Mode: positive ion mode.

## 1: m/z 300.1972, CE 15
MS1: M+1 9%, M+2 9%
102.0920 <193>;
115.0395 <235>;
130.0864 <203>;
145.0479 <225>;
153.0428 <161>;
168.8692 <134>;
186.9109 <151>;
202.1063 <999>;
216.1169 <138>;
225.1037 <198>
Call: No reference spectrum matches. Formula: undetermined. Small ions: 130.0864 C6H12NO2+, 102.0920 C5H12NO+. Observed at 7.6 min.

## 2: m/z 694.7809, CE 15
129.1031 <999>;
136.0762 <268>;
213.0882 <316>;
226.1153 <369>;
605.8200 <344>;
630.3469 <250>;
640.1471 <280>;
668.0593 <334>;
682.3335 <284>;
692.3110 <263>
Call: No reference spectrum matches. Formula: undetermined. Small ions: 136.0762 C8H10NO+, 129.1031 C6H13N2O+. The spectrum may be mixed. Observed at 8.1 min.

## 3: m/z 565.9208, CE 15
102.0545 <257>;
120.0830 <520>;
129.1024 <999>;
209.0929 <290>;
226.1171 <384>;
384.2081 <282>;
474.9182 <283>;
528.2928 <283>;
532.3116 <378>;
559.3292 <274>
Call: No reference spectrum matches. Formula: undetermined. Small ions: 129.1024 C6H13N2O+, 102.0545 C4H8NO2+. The spectrum may be mixed. Observed at 8.2 min.

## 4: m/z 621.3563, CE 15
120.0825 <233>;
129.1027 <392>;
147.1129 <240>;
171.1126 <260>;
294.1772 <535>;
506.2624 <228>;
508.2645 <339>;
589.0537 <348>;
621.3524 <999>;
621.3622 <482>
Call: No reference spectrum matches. Formula: undetermined. Small ions: 147.1129 C6H15N2O2+, 129.1027 C6H13N2O+. The spectrum may be mixed. Observed at 9.4 min.

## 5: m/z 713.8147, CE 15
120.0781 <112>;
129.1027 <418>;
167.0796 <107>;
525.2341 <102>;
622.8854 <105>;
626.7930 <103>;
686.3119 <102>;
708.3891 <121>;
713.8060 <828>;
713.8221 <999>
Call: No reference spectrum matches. Formula: undetermined. Small ions: 129.1027 C6H13N2O+. The spectrum may be mixed. Observed at 9.5 min.

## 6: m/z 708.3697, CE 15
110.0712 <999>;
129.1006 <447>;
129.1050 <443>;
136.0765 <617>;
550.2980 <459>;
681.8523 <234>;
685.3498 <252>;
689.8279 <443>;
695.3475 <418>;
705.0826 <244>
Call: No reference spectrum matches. Formula: undetermined. Small ions: 136.0765 C8H10NO+, 110.0712 C5H8N3+. The spectrum may be mixed. Observed at 9.7 min.

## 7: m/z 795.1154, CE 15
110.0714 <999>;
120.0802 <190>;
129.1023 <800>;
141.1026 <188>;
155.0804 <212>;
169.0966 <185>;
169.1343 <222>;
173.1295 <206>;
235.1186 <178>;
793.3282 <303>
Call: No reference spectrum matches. Formula: undetermined. Small ions: 169.1343 C9H17N2O+, 141.1026 C7H13N2O+, 120.0802 C8H10N+. The spectrum may be mixed. Observed at 9.7 min.

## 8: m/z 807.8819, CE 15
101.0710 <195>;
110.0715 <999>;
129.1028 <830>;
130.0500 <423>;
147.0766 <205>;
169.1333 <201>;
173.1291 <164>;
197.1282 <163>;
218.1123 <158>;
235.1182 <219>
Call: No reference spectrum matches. Formula: undetermined. Small ions: 147.0766 C5H11N2O3+, 130.0500 C5H8NO3+, 129.1028 C6H13N2O+, 101.0710 C4H9N2O+. The spectrum may be mixed. Observed at 9.8 min.

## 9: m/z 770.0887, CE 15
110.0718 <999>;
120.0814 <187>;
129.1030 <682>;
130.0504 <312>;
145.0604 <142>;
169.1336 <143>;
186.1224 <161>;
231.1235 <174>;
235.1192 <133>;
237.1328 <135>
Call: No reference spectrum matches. Formula: undetermined. Small ions: 145.0604 C5H9N2O3+, 130.0504 C5H8NO3+, 129.1030 C6H13N2O+, 120.0814 C8H10N+. The spectrum may be mixed. Observed at 10.0 min.

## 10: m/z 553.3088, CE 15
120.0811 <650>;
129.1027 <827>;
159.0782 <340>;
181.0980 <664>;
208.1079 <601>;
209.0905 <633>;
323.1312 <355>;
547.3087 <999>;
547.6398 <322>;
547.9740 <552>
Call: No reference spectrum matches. Formula: undetermined. Small ions: 129.1027 C6H13N2O+, 120.0811 C8H10N+. The spectrum may be mixed. Observed at 10.0 min.

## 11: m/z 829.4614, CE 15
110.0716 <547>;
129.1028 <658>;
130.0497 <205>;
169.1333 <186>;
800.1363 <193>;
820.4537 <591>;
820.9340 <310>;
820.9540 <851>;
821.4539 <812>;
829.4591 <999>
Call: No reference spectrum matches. Formula: undetermined. Small ions: 130.0497 C5H8NO3+, 129.1028 C6H13N2O+. The spectrum may be mixed. Observed at 10.0 min.

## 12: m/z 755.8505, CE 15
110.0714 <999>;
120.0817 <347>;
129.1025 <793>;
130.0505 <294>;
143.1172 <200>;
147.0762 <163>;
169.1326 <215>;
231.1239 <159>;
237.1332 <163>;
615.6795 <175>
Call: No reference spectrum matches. Formula: undetermined. Small ions: 147.0762 C5H11N2O3+, 130.0505 C5H8NO3+, 129.1025 C6H13N2O+, 120.0817 C8H10N+. The spectrum may be mixed. Observed at 10.0 min.

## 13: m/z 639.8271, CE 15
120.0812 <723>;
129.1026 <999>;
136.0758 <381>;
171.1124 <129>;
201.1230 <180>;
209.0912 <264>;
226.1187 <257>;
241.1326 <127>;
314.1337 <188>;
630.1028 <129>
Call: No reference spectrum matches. Formula: undetermined. Small ions: 129.1026 C6H13N2O+, 120.0812 C8H10N+. The spectrum may be mixed. Observed at 10.3 min.

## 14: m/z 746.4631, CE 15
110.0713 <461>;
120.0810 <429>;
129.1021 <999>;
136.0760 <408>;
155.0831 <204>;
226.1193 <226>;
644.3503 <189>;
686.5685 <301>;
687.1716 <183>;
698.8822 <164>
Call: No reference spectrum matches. Formula: undetermined. Small ions: 136.0760 C8H10NO+, 120.0810 C8H10N+, 110.0713 C5H8N3+. The spectrum may be mixed. Observed at 10.4 min.

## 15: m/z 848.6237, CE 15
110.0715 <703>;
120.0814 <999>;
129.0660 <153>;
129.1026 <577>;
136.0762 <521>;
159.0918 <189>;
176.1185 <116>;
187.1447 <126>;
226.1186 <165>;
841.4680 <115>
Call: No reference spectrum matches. Formula: undetermined. Small ions: 159.0918 C10H11N2+, 136.0762 C8H10NO+, 129.1026 C6H13N2O+, 129.0660 C5H9N2O2+, 120.0814 C8H10N+. The spectrum may be mixed. Observed at 10.5 min.

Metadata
MS platform: Waters SYNAPT G2-S
